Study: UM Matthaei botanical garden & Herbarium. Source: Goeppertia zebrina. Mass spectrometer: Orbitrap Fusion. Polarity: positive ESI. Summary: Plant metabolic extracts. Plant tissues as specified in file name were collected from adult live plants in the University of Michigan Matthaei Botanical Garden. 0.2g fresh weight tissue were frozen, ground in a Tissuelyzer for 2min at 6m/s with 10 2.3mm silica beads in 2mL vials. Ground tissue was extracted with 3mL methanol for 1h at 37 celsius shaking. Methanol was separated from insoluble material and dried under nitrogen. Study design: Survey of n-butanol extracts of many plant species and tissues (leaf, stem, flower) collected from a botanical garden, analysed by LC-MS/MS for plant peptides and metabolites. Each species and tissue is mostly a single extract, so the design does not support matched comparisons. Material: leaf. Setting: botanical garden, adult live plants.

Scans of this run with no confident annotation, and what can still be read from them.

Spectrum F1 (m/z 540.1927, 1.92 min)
198.0760:100[C9H12NO4+] 181.0494:37[C9H9O4+] 152.0705:31[C8H10NO2+] 139.0388:5[C7H7O3+]
Ion formula probably C21H34NO15+. A better scan would help confirm this.

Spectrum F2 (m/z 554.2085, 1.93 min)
212.0916:100[C10H14NO4+] 195.0651:79[C10H11O4+] 166.0862:22[C9H12NO2+] 149.0596:16[C9H9O2+] 153.0545:10[C8H9O3+]
Ion formula probably C22H36NO15+. A better scan would help confirm this.

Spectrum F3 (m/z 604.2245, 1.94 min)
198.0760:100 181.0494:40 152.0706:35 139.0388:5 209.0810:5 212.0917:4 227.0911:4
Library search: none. Ranked ion formulas (unconfirmed): C26H38NO15+, score 0.87. The first would be C26H34O15 as [M+NH4]+. Under C26H38NO15+: fragment formulas: 227.0911 C11H15O5+, 212.0917 C10H14NO4+, 209.0810 C11H13O4+, 198.0760 C9H12NO4+, 181.0494 C9H9O4+, 152.0706 C8H10NO2+, 139.0388 C7H7O3+.

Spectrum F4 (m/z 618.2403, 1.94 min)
212.0916:100[C10H14NO4+] 195.0651:89[C10H11O4+] 166.0862:24[C9H12NO2+] 149.0596:17[C9H9O2+] 153.0545:14[C8H9O3+] 227.0910:5[C11H15O5+]
Ion formula probably C27H40NO15+.

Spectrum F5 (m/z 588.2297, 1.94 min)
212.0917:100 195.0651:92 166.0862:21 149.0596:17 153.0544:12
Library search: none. Ranked ion formulas (unconfirmed): C26H38NO14+, score 0.82. The first would be C26H34O14 as [M+NH4]+. Under C26H38NO14+: main product ions: 212.0917 C10H14NO4+, 195.0651 C10H11O4+, 166.0862 C9H12NO2+, 153.0544 C8H9O3+, 149.0596 C9H9O2+.

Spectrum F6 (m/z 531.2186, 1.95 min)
158.0812:100[C7H12NO3+] 112.0758:19[C6H10NO+] 140.0707:17[C7H10NO2+] 212.0920:17[C10H14NO4+] 302.1233:9[C13H20NO7+] 195.0650:6[C10H11O4+] 70.0658:6[C4H8N+] 475.5094:4
Ion formula probably C23H35N2O12+. This ion alone may not settle the call.

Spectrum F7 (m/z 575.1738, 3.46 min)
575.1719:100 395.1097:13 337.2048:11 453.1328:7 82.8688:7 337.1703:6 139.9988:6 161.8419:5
Ion formula C26H32NaO13+; adduct and structure open. This ion alone may not settle the call.

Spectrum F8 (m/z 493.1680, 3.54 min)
493.1680:100[C22H30NaO11+ precursor] 205.0468:31[C9H10NaO4+] 266.0760:12[C11H15NaO6+•] 337.1334:10 337.1707:7 201.9801:6 233.0982:5 440.3240:5 182.9774:5[C3H3O9+] 191.1402:4[C11H20NaO+] 78.9687:4 187.8176:4 202.7730:4 88.0328:4
C22H30NaO11+; most likely C22H30O11 as [M+Na]+. No structure assigned. A better scan would help confirm this.
Structure candidates for C22H30O11 [M+Na]+, most likely first: COc1cc(C(O)C(CO)Oc2c(OC)cc(C(O)C(O)CO)cc2OC)cc(OC)c1O (in silico) (0.16) | other (0.84)

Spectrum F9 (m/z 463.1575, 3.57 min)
463.1568:100[C21H28NaO10+ precursor] 205.0473:22[C9H10NaO4+] 266.0762:15[C11H15NaO6+•] 301.0694:3[C14H14NaO6+] 267.0854:3 364.0159:2 427.3850:2 379.2211:2 453.7989:2 226.0811:2 453.7288:2 90.8960:2 92.9831:2
C21H28NaO10+; most likely C21H28O10 as [M+Na]+. No structure assigned.
Structure candidates for C21H28O10 [M+Na]+, most likely first: COc1cc(C(O)C(CO)Oc2c(OC)cc(C(O)C(O)CO)cc2OC)ccc1O (0.49) | other (0.51)

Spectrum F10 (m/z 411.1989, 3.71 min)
411.1989:100[C19H32NaO8+ precursor] 203.0521:12[C6H12NaO6+] 231.0992:3[C12H16NaO3+] 249.1085:1 111.9599:1 80.8967:1
Ion formula probably C19H32NaO8+.
Structure candidates for C19H32O8 [M+Na]+, most likely first: Dihydroroseoside, CC(C=CC1(O)C(C)CC(=O)CC1(C)C)OC1OC(CO)C(O)C(O)C1O (0.25) | Rehmaionoside C, CC(=O)C=CC1(O)C(C)(C)CCCC1(C)OC1OC(CO)C(O)C(O)C1O (0.03) | CC1=C(C)C(C)(C=CC(C)OC2OC(CO)C(O)C(O)C2O)CC(O)C1O (0.03) | other (0.69)

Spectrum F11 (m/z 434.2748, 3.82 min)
209.1532:100[C13H21O2+] 153.0909:24[C9H13O2+] 191.1427:17[C13H19O+] 95.0492:12[C6H7O+] 99.0441:11[C5H7O2+] 337.0928:5 173.1326:5[C13H17+] 167.1431:5[C11H19O+] 256.7231:5 117.0356:4
C21H40NO8+; most likely C21H36O8 as [M+NH4]+. No structure assigned.

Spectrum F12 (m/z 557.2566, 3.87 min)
557.2562:100[C25H42NaO12+ precursor] 377.1936:16[C19H30NaO6+] 203.0527:11[C6H12NaO6+] 175.1483:2[C13H19+] 379.2048:2 137.0594:2[C8H9O2+] 537.0386:2 193.2102:1
[M+Na]+ of C25H42O12; a weak lead is CC1=C(C=CC(C)OC2OC(CO)C(O)C(O)C2O)C(C)(C)CC(OC2OC(CO)C(O)C(O)C2O)C1 or something close to it. Likely class: Prenol lipids.
Structure candidates for C25H42O12 [M+Na]+, most likely first: CC1=C(C=CC(C)OC2OC(CO)C(O)C(O)C2O)C(C)(C)CC(OC2OC(CO)C(O)C(O)C2O)C1 (0.60) | other (0.40)

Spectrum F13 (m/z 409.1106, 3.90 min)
409.1107:100[C17H22NaO10+ precursor] 185.0419:56[C6H10NaO5+] 247.0574:39[C11H12NaO5+]
[M+Na]+ of C17H22O10; a weak lead is Sinapic acid O-glucoside, COc1cc(C=CC(=O)O)cc(OC)c1OC1OC(CO)C(O)C(O)C1O or something close to it.

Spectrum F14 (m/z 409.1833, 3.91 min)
409.1833:100[C19H30NaO8+ precursor] 185.0420:13[C6H10NaO5+] 247.0575:7[C11H12NaO5+]
Ion formula probably C19H30NaO8+.

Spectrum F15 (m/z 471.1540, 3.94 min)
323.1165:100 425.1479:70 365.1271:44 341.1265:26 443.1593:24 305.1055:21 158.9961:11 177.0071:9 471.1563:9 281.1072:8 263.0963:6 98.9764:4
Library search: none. Ranked ion formulas (unconfirmed): C19H27N4O8S+, score 0.18. Mass differences fit CO to 443.1593, CH2O2 to 425.1479.

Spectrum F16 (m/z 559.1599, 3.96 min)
179.0336:100[C9H7O4+] 285.0757:67[C16H13O5+] 267.0648:67[C16H11O4+] 139.0390:52[C7H7O3+] 405.0973:46[C23H17O7+] 299.0544:42[C16H11O6+] 287.0551:38[C15H11O6+] 147.0440:21[C9H7O2+] 243.0647:18[C14H11O4+] 239.0692:15 311.0535:13 107.0493:13[C7H7O+] 337.1613:10 255.0658:10[C15H11O4+] 245.0446:9[C13H9O5+] 257.0804:8[C15H13O4+] 423.1090:7[C23H19O8+] 538.0906:6
Ion formula probably C31H27O10+.
Structure candidates for C31H26O10 [M+H]+, most likely first: COc1cc(O)c2c(c1)OC1(c3ccc(O)cc3)Oc3cc(O)c4c(c3C2C1O)OC(c1ccc(O)cc1)C(O)C4 (0.10) | other (0.90)

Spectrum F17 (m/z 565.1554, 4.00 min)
379.0810:100 409.0914:99 427.1028:84[C22H19O9+] 397.0915:67[C21H17O8+] 511.1238:56[C26H23O11+ loss of 3 H2O] 391.0813:52 325.0705:47[C18H13O6+] 493.1127:44[C26H21O10+ loss of H8O4] 529.1332:42[C26H25O12+ loss of 2 H2O] 481.1128:41[C25H21O10+ loss of CH8O4] 451.1016:38[C24H19O9+] 349.0701:36 469.1126:35[C24H21O10+ loss of C2H8O4] 499.1229:33[C25H23O11+ loss of CH6O3] 433.0918:32[C24H17O8+] 337.0706:32[C19H13O6+] 457.1088:30 445.0983:24[C18H21O13+]
Ion formula C26H29O14+; adduct and structure open. Likely class: Flavonoids.

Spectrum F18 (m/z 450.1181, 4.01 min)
270.0758:100[C15H12NO4+] 314.0656:94[C16H12NO6+] 268.0601:46[C15H10NO4+] 272.0914:29[C15H14NO4+] 406.1282:26[C23H20NO6+ loss of CO2] 107.0494:21[C7H7O+] 242.0809:20[C14H12NO3+] 450.1179:16[C24H20NO8+ precursor] 378.1334:14[C22H20NO5+ loss of C2O3] 326.0659:13[C17H12NO6+] 228.0655:12[C13H10NO3+] 364.1174:9[C21H18NO5+ loss of C3H2O3] 296.0557:9[C16H10NO5+] 286.0711:8[C15H12NO5+] 349.1057:7[C21H17O5+] 282.0760:6[C16H12NO4+] 240.0656:5[C14H10NO3+] 149.0602:5[C9H9O2+]
Ion formula probably C24H20NO8+. This ion alone may not settle the call.

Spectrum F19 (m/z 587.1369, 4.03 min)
587.1366:100[C26H28NaO14+ precursor] 569.1263:97[C26H26NaO13+ loss of H2O] 551.1167:38 497.1082:21 479.0935:21[C23H20NaO10+] 467.0952:17[C22H20NaO10+] 527.1166:13[C24H24NaO12+ loss of C2H4O2] 533.1061:11 449.0835:11[C22H18NaO9+] 461.0793:8 491.0951:8 509.1058:8 371.4324:5 411.8954:5 437.0835:5[C21H18NaO9+] 390.1407:5 292.0815:5 91.9157:4
[M+Na]+ of C26H28O14; best candidate, uncertain: Schaftoside, O=c1cc(-c2ccc(O)cc2)oc2c(C3OCC(O)C(O)C3O)c(O)c(C3OC(CO)C(O)C(O)C3O)c(O)c12. Likely class: Flavonoids.
Structure candidates for C26H28O14 [M+Na]+, most likely first: Schaftoside, O=c1cc(-c2ccc(O)cc2)oc2c(C3OCC(O)C(O)C3O)c(O)c(C3OC(CO)C(O)C(O)C3O)c(O)c12 (0.62) | Isoschaftoside, O=c1cc(-c2ccc(O)cc2)oc2c(C3OC(CO)C(O)C(O)C3O)c(O)c(C3OCC(O)C(O)C3O)c(O)c12 (0.11) | COc1ccc(-c2cc(=O)c3c(O)c(C4OCC(O)C(O)C4O)c(O)c(C4OCC(O)C(O)C4O)c3o2)cc1O (0.03) | other (0.24)

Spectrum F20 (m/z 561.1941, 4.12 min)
561.1934:100[C26H34NaO12+ precursor] 107.0493:14[C7H7O+] 203.0519:11[C6H12NaO6+] 301.0347:6[C15H9O7+] 202.0595:5[C10H11NaO3+•] 319.0437:4 143.0339:4[C6H7O4+] 289.0349:3[C14H9O7+] 185.0423:3[C6H10NaO5+] 407.0756:3 201.0374:3[C6H10NaO6+] 245.0443:3[C13H9O5+] 273.0395:3[C14H9O6+] 351.1190:2[C19H20NaO5+] 113.0208:2[C3H6NaO3+] 291.0515:2[C14H11O7+] 399.1425:1[C20H24NaO7+] 177.0178:1[C9H5O4+]
[M+Na]+ of C26H34O12; a weak lead is COc1ccc(C(OC2OC(CO)C(O)C(O)C2O)C(CO)Oc2ccc(C=CCO)cc2OC)cc1O or something close to it.
Structure candidates for C26H34O12 [M+Na]+, most likely first: COc1ccc(C(OC2OC(CO)C(O)C(O)C2O)C(CO)Oc2ccc(C=CCO)cc2OC)cc1O (0.70) | COc1cc(C(OC2OC(CO)C(O)C(O)C2O)C(CO)Oc2ccc(C=CCO)cc2OC)ccc1O (0.17) | other (0.13)

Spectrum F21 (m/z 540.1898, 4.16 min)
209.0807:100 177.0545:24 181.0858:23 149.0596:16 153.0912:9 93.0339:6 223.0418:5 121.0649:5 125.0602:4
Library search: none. Ranked ion formulas (unconfirmed): C19H35NNaO15+, score 0.38; C25H34NO10S+, score 0.27; C21H34NO15+, score 0.19. Low-mass fragments fit 93.0339 C6H5O+.

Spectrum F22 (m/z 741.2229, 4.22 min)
287.0545:100[C15H11O6+] 85.0290:12[C4H5O2+] 71.0499:11[C4H7O+] 129.0547:9[C6H9O3+]
[M+H]+ of C33H40O19; a weak lead is CC1OC(Oc2c(-c3ccc(O)cc3)oc3cc(OC4OC(CO)C(O)C(O)C4OC4OC(C)C(O)C(O)C4O)cc(O)c3c2=O)C(O)C(O)C1O or something close to it. Likely class: Flavonoids.
Structure candidates for C33H40O19 [M+H]+, most likely first: Kaempferol-3-Glucoside-2''-Rhamnoside-7-Rhamnoside, CC1OC(Oc2cc(O)c3c(=O)c(OC4OC(CO)C(O)C(O)C4OC4OC(C)C(O)C(O)C4O)c(-c4ccc(O)cc4)oc3c2)C(O)C(O)C1O (0.16) | CC1OC(Oc2cc(O)c3c(=O)c(OC4OC(C)C(O)C(O)C4OC4OC(CO)C(O)C(O)C4O)c(-c4ccc(O)cc4)oc3c2)C(O)C(O)C1O (0.10) | CC1OC(Oc2c(-c3ccc(O)cc3)oc3cc(OC4OC(CO)C(O)C(O)C4OC4OC(C)C(O)C(O)C4O)cc(O)c3c2=O)C(O)C(O)C1O (0.09) | CC1OC(Oc2cc(O)c3c(=O)c(OC4OC(C)C(OC5OC(CO)C(O)C(O)C5O)C(O)C4O)c(-c4ccc(O)cc4)oc3c2)C(O)C(O)C1O (0.08) | other (0.57)

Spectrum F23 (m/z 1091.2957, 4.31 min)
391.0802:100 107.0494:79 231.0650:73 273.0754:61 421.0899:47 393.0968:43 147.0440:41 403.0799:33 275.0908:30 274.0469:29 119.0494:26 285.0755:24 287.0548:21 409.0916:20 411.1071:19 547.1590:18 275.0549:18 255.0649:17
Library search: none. No confident formula. Low-mass fragments fit 107.0494 C7H7O+.

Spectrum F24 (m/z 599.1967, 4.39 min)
107.0494:100[C7H7O+ hydroxybenzyl] 395.1122:78 407.1114:71 419.1114:70[C24H19O7+] 353.1020:67 431.1321:57[C22H23O9+] 383.1123:56 365.1014:49 449.1223:40[C25H21O8+] 497.1461:34[C26H25O10+] 341.1021:34[C19H17O6+] 461.1243:33 329.1008:31[C18H17O6+] 301.0704:29[C16H13O6+] 259.0593:29[C14H11O5+] 479.1330:27[C26H23O9+] 413.1212:24 425.1221:23
[M+H]+ of C27H34O15, probably Phloretin + C-Hex, C-Hex, O=C(CCc1ccc(O)cc1)c1c(O)c(C2OC(CO)C(O)C(O)C2O)c(O)c(C2OC(CO)C(O)C(O)C2O)c1O. Likely class: Linear 1,3-diarylpropanoids.
Structure candidates for C27H34O15 [M+H]+, most likely first: Phloretin + C-Hex, C-Hex, O=C(CCc1ccc(O)cc1)c1c(O)c(C2OC(CO)C(O)C(O)C2O)c(O)c(C2OC(CO)C(O)C(O)C2O)c1O (0.75) | O=C(CCc1cc(C2OC(CO)C(O)C(O)C2O)c(O)c(C2OC(CO)C(O)C(O)C2O)c1)c1c(O)cc(O)cc1O (0.04) | other (0.21)

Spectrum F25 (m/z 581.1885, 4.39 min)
287.0547:100[C15H11O6+] 449.1112:17 107.0494:15[C7H7O+] 395.1118:12 431.1352:11[C22H23O9+] 353.1020:11[C20H17O6+] 419.1119:10[C24H19O7+] 407.1139:9 497.1443:8[C26H25O10+ loss of CH8O4] 365.1019:7 383.1115:7[C21H19O7+] 479.1321:6[C26H23O9+] 461.1199:5 301.0700:4[C16H13O6+] 413.1228:4[C22H21O8+] 329.1024:4[C18H17O6+]
Ion formula probably C27H33O14+. A better scan would help confirm this.
